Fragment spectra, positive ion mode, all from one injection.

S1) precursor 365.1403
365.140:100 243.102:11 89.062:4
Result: Likely formula C20H22O5 ([M+Na]+, ion C20H22NaO5+). Class: Benzene and substituted derivatives. A better scan would help confirm this. Elutes at 7.7 min.
Ranked candidates for C20H22O5 [M+Na]+: Di(propylene glycol) dibenzoate, CC(COCC(C)OC(=O)c1ccccc1)OC(=O)c1ccccc1: 23%; 2-(2-benzoyloxypropoxy)propyl benzoate, CC(COC(=O)c1ccccc1)OCC(C)OC(=O)c1ccccc1: 16%; 3-(3-benzoyloxypropoxy)propyl benzoate, O=C(OCCCOCCCOC(=O)c1ccccc1)c1ccccc1: 12%; 2-(1-benzoyloxypropan-2-yloxy)propyl benzoate, CC(COC(=O)c1ccccc1)OC(C)COC(=O)c1ccccc1: 5%; something else: 44%

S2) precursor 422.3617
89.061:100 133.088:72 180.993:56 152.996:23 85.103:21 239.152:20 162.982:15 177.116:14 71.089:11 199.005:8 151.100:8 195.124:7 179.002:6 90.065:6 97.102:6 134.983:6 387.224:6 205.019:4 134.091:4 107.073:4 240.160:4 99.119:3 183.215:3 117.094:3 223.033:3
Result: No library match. No formula scored well. By mass alone: 97.102 C7H13+, 89.061 C4H9O2+, 85.103 C6H13+. Commonly read as 89.061 (polyethylene glycol unit), though other structures fit. Elutes at 7.7 min.

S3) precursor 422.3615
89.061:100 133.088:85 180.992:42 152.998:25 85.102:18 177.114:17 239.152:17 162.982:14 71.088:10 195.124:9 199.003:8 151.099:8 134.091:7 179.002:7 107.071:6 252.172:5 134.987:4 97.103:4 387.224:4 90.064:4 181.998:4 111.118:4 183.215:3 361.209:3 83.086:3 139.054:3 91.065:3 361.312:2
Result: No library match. No formula scored well. By mass alone: 89.061 C4H9O2+, 85.102 C6H13+. Commonly read as 89.061 (polyethylene glycol unit), though other structures fit. Elutes at 7.6 min.

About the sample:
Organism or sample type: Homo sapiens
Instrument: maXis
Preparation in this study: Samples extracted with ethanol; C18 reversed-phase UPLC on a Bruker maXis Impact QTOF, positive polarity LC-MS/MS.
Material: oral cavity swab
Clinical group: healthy late preterm infant
Method: C18 RP-UPLC maXis Impact positive mode
